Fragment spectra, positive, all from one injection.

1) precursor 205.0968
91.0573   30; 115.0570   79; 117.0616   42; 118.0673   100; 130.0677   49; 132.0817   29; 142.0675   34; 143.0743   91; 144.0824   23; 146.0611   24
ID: Ion formula probably C11H13N2O2+. This scan alone may not settle the call. Some main peaks are unassigned, so the spectrum may be mixed. Eluted at 2.3 min.

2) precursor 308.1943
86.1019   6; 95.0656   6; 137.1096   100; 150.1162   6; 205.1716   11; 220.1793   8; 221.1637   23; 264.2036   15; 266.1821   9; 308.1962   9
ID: Ion formula probably C16H26N3O3+. This scan alone may not settle the call. Some main peaks are unassigned, so the spectrum may be mixed. Eluted at 2.5 min.

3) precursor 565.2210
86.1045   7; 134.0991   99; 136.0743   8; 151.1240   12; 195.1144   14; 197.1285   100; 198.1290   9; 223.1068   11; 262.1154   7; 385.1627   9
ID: [M+H]+ of C28H29F5N4O3; a weak lead is CNC(Cc1ccccc1)C(=O)N1CCCC1C(=O)NC(Cc1c[nH]c2ccccc12)C(=O)C(F)(F)C(F)(F)F or something close to it. This scan alone may not settle the call. Confidence 0.64. Eluted at 2.6 min.
Possible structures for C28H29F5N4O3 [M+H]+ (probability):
- CNC(Cc1ccccc1)C(=O)N1CCCC1C(=O)NC(Cc1c[nH]c2ccccc12)C(=O)C(F)(F)C(F)(F)F (0.64)
- something else (0.36)

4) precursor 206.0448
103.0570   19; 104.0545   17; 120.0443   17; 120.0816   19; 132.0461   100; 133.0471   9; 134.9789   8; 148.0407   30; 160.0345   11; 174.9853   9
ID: Likely formula C10H7NO4 ([M+H]+, ion C10H8NO4+). Some main peaks are unassigned, so the spectrum may be mixed. Eluted at 2.6 min.

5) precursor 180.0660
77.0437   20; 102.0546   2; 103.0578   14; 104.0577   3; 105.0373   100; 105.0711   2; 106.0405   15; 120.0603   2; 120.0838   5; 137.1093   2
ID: Ion formula probably C9H10NO3+. This scan alone may not settle the call. Some main peaks are unassigned, so the spectrum may be mixed. Eluted at 2.7 min.

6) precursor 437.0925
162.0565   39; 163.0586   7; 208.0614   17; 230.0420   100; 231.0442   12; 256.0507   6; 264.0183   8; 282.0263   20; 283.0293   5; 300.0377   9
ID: Ion formula probably C20H18N2NaO8+. Confidence 0.87. Eluted at 2.8 min.
Fragment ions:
- 282.0263 = C11H8NO8+
- 230.0420 = C10H9NNaO4+
- 208.0614 = C10H10NO4+
- 162.0565 = C9H8NO2+

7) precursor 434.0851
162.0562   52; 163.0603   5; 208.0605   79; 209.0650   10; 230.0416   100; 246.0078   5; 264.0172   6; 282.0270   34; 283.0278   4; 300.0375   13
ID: Candidate ion formulas, none certain: C15H20N3O10S+ (score 0.16, explains 96%). Eluted at 2.8 min.

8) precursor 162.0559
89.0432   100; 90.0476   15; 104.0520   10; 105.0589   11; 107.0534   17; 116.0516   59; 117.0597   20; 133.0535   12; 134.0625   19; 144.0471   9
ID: Ion formula probably C6H12NO2S+. This spectrum alone may not be enough to confirm it. Confidence 0.72. Eluted at 2.9 min.
Fragment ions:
- 144.0471 = C6H10NOS+ (loss of H2O)
- 134.0625 = C5H12NOS+ (loss of CO)
- 107.0534 = C4H11OS+ (loss of C2HNO)
- 104.0520 = C4H10NS+ (loss of C2H2O2)
- 89.0432 = C4H9S+ (loss of C2H3NO2)

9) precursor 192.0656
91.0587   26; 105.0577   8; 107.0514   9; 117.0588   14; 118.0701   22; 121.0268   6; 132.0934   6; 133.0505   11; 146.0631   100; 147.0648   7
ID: Ion formula C10H10NO3+; adduct and structure open. Eluted at 3.0 min.

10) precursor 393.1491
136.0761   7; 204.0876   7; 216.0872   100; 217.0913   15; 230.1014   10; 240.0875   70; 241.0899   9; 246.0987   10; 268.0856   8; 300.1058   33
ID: Tentatively COC(=O)NC(C(=O)OC)C(O)Cc1c(C)nc2n(C)c3nc[nH]c3c(=O)n12 (C16H20N6O6, [M+H]+). Confidence 0.62. Eluted at 3.1 min.
Possible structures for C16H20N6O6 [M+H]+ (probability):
- COC(=O)NC(C(=O)OC)C(O)Cc1c(C)nc2n(C)c3nc[nH]c3c(=O)n12 (0.62)
- COC(=O)NC(CC(O)c1c(C)nc2n(C)c3nc[nH]c3c(=O)n12)C(=O)OC (in silico) (0.03)
- something else (0.35)
Fragment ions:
- 300.1058 = C11H16N4O6+•
- 136.0761 = C8H10NO+

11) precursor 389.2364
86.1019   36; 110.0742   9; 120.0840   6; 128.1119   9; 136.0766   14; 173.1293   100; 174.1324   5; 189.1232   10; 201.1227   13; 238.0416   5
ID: Ion formula probably C17H33N4O6+. Confidence 0.53. Eluted at 3.3 min.
Possible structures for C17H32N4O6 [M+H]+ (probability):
- CCC(C)C(NC(=O)C(N)CO)C(=O)NC(C(=O)NC(C)C(=O)O)C(C)C (0.06)
- CC(NC(=O)C(NC(=O)C(NC(=O)C(N)C(C)O)C(C)C)C(C)C)C(=O)O (in silico) (0.04)
- something else (0.90)
Fragment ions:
- 201.1227 = C9H17N2O3+
- 189.1232 = C8H17N2O3+
- 173.1293 = C8H17N2O2+
- 136.0766 = C8H10NO+

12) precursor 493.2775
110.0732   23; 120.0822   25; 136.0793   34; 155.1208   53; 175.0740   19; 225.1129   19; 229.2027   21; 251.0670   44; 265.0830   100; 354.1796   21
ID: [M+H]+ of C28H36N4O4; a weak lead is O=C1C2c3cc(ccc3OC2c2ccc(O)cc2)C2CC(O)=NCCCN1CCCCNCCCN2 or something close to it. This scan alone may not settle the call. Confidence 0.51. Eluted at 3.3 min.
Possible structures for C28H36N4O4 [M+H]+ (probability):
- O=C1C2c3cc(ccc3OC2c2ccc(O)cc2)C2CC(O)=NCCCN1CCCCNCCCN2 (0.28)
- O=C1CC2NCCCNCCCCN(CCCN1)C(=O)C=Cc1ccc(O)c(c1)Oc1ccc2cc1 (0.10)
- O=C1CC2NCCCNCCCCN(CCCN1)C(=O)C1c3c(cccc32)OC1c1ccc(O)cc1 (0.09)
- O=C1CC2NCCCCNCCCN(CCCN1)C(=O)C1c3cc2ccc3OC1c1ccc(O)cc1 (0.05)
- something else (0.48)
Fragment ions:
- 354.1796 = C20H24N3O3+
- 265.0830 = C15H11N3O2+•
- 229.2027 = C11H25N4O+
- 175.0740 = C9H9N3O+•
- 120.0822 = C8H10N+

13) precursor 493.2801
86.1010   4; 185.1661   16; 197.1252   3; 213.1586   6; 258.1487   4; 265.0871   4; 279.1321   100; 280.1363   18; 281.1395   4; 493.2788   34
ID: Ion formula C28H37N4O4+; adduct and structure open. This scan alone may not settle the call. Eluted at 3.3 min.

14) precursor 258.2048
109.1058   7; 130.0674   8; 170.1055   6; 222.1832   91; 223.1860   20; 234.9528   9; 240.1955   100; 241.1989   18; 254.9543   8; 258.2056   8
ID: Ion formula C14H28NO3+; adduct and structure open. This scan alone may not settle the call. Eluted at 3.3 min.

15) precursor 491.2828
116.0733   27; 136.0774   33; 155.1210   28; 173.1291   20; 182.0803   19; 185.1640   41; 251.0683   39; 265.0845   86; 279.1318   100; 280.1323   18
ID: No confident match or formula. Eluted at 3.3 min.

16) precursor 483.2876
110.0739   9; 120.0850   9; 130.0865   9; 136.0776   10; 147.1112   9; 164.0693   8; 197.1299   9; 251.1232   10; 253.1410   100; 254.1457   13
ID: Ion formula probably C24H44NaO8+. This scan alone may not settle the call. Confidence 0.90. Eluted at 3.4 min.
Fragment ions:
- 253.1410 = C12H22NaO4+

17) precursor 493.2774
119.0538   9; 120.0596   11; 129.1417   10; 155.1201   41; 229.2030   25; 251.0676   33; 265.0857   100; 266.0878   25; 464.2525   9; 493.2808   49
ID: [M+H]+ of C28H36N4O4; a weak lead is O=C1CC2NCCCNCCCCN(CCCN1)C(=O)C1c3c(cccc32)OC1c1ccc(O)cc1 or something close to it. Confidence 0.51. Eluted at 3.4 min.
Possible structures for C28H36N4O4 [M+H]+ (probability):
- O=C1C2c3cc(ccc3OC2c2ccc(O)cc2)C2CC(O)=NCCCN1CCCCNCCCN2 (0.27)
- O=C1CC2NCCCNCCCCN(CCCN1)C(=O)C=Cc1ccc(O)c(c1)Oc1ccc2cc1 (0.15)
- O=C1CC2NCCCNCCCCN(CCCN1)C(=O)C1c3c(cccc32)OC1c1ccc(O)cc1 (0.14)
- something else (0.44)
Fragment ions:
- 493.2808 = C28H37N4O4+ (precursor)
- 464.2525 = C27H34N3O4+ (loss of CH3N)
- 265.0857 = C17H13O3+
- 251.0676 = C14H9N3O2+•
- 229.2030 = C11H25N4O+

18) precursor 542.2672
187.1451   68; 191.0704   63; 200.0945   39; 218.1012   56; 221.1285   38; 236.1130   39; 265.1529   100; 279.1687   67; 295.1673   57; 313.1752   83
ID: Likely formula C25H39N3O10 ([M+H]+, ion C25H40N3O10+). Class: Carboxylic acids and derivatives. Confidence 0.90. Eluted at 3.4 min.
Possible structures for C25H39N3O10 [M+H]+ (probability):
- CC(C)CC(NC(=O)C(NCC(=O)C(O)C(O)C(O)CO)C(C)O)C(=O)NC(Cc1ccccc1)C(=O)O (in silico) (0.18)
- CCC(C)C(NC(=O)C(NCC(=O)C(O)C(O)C(O)CO)C(C)O)C(=O)NC(Cc1ccccc1)C(=O)O (in silico) (0.03)
- something else (0.79)
Fragment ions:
- 313.1752 = C15H25N2O5+
- 295.1673 = C15H23N2O4+
- 236.1130 = C9H18NO6+
- 221.1285 = C12H17N2O2+
- 218.1012 = C9H16NO5+
- 200.0945 = C12H12N2O+•
- 191.0704 = C11H11O3+
- 187.1451 = C9H19N2O2+

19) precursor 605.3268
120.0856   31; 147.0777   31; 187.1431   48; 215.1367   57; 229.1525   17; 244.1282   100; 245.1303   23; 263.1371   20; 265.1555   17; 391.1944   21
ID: Likely formula C29H44N6O8 ([M+H]+, ion C29H45N6O8+). Class: Polypeptides. This scan alone may not settle the call. Confidence 0.90. Eluted at 3.5 min.
Fragment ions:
- 391.1944 = C14H27N6O7+
- 265.1555 = C14H21N2O3+
- 147.0777 = C5H11N2O3+

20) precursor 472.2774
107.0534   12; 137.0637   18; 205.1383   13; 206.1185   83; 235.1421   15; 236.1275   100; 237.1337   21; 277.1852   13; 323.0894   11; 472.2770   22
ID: Likely formula C26H37N3O5 ([M+H]+, ion C26H38N3O5+). Class: Phenols. This scan alone may not settle the call. Confidence 0.88. Eluted at 3.5 min.
Possible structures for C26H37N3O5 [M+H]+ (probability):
- COc1cc(CCC(=O)NCCCN(CCCCN)C(=O)CCc2ccc(O)cc2)ccc1O (in silico) (0.11)
- COc1cc(CCC(=O)N(CCCCN)CCCNC(=O)CCc2ccc(O)cc2)ccc1O (in silico) (0.04)
- something else (0.85)
Fragment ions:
- 472.2770 = C26H38N3O5+ (precursor)
- 236.1275 = C13H18NO3+
- 206.1185 = C12H16NO2+

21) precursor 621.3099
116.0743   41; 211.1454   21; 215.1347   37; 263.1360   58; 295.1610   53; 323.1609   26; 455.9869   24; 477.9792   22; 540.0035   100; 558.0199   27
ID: Ion formula probably C30H45N4O10+. Another ion of the same compound would help confirm this. Confidence 0.69. Eluted at 3.5 min.
Fragment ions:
- 323.1609 = C16H23N2O5+
- 295.1610 = C10H23N4O6+
- 263.1360 = C9H19N4O5+
- 211.1454 = C11H19N2O2+

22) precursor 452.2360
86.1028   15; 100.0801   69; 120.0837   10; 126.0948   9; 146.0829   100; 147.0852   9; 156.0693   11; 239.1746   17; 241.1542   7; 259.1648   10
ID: Ion formula probably C22H34N3O7+. This scan alone may not settle the call. Confidence 0.84. Eluted at 3.6 min.
Fragment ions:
- 259.1648 = C12H23N2O4+
- 241.1542 = C12H21N2O3+
- 239.1746 = C13H23N2O2+
- 156.0693 = C10H8N2+•
- 146.0829 = C9H10N2+•

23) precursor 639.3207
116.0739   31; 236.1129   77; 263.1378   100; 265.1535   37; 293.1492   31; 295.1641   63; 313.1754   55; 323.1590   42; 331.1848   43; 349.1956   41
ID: Ion formula probably C30H47N4O11+. Confidence 0.64. Eluted at 3.6 min.
Possible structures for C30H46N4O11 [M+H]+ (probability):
- CC(C)CC(NC(=O)C(NCC(=O)C(O)C(O)C(O)CO)C(C)O)C(=O)NC(Cc1ccccc1)C(=O)N1CCCC1C(=O)O (in silico) (0.14)
- something else (0.86)
Fragment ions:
- 313.1754 = C15H25N2O5+
- 295.1641 = C15H23N2O4+
- 293.1492 = C15H21N2O4+
- 265.1535 = C14H21N2O3+
- 263.1378 = C14H19N2O3+
- 236.1129 = C9H18NO6+

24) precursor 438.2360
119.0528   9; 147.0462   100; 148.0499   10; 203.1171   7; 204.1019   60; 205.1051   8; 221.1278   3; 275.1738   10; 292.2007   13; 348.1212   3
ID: Likely Dicoumaroyl Spermidine, O=C(C=Cc1ccc(O)cc1)NCCCCNCCCNC(=O)C=Cc1ccc(O)cc1 (C25H31N3O4, [M+H]+). Some main peaks are unassigned, so the spectrum may be mixed. Eluted at 3.7 min.

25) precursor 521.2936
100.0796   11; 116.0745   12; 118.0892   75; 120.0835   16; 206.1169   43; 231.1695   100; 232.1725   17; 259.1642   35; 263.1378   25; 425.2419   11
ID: Likely formula C26H40N4O7 ([M+H]+, ion C26H41N4O7+). Class: Carboxylic acids and derivatives. This scan alone may not settle the call. Confidence 0.91. Eluted at 3.7 min.
Fragment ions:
- 263.1378 = C14H19N2O3+
- 259.1642 = C12H23N2O4+
- 231.1695 = C11H23N2O3+
- 206.1169 = C12H16NO2+

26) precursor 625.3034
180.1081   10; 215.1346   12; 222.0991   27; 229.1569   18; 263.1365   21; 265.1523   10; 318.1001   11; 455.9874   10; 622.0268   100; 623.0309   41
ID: Ion formula probably C29H45N4O11+. This scan alone may not settle the call. Some main peaks are unassigned, so the spectrum may be mixed. Eluted at 3.7 min.

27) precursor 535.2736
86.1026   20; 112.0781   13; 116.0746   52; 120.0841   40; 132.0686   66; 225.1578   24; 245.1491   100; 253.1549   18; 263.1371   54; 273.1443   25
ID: Likely formula C26H38N4O8 ([M+H]+, ion C26H39N4O8+). Class: Polypeptides. Confidence 0.90. Eluted at 3.7 min.
Fragment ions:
- 273.1443 = C12H21N2O5+
- 253.1549 = C13H21N2O3+
- 245.1491 = C11H21N2O4+
- 225.1578 = C7H21N4O4+
- 132.0686 = C8H8N2+•

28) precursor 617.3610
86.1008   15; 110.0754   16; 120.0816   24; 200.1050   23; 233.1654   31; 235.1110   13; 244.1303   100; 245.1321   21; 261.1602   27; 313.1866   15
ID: Likely formula C31H48N6O7 ([M+H]+, ion C31H49N6O7+). Class: Polypeptides. This scan alone may not settle the call. Confidence 0.92. Eluted at 3.8 min.
Fragment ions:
- 313.1866 = C14H25N4O4+
- 261.1602 = C15H21N2O2+
- 244.1303 = C10H18N3O4+
- 233.1654 = C14H21N2O+
- 120.0816 = C8H10N+

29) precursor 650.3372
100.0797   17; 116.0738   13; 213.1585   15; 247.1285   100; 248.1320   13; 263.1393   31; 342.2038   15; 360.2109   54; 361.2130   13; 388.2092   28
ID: Likely formula C31H47N5O10 ([M+H]+, ion C31H48N5O10+). Class: Carboxylic acids and derivatives. Confidence 0.79. Eluted at 3.8 min.
Fragment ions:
- 388.2092 = C17H30N3O7+
- 342.2038 = C16H28N3O5+
- 263.1393 = C14H19N2O3+
- 247.1285 = C10H19N2O5+

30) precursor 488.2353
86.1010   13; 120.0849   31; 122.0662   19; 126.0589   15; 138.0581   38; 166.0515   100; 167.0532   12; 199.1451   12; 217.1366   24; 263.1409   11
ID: Unassigned. Eluted at 3.8 min.

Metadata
Organism: Mus musculus
MS platform: maXis 4G
Time: time point 3
Material: feces
Extract: methanol-water (7:3)
Treatment: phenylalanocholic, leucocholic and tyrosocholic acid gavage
Dataset: Bile acids gavage experiment
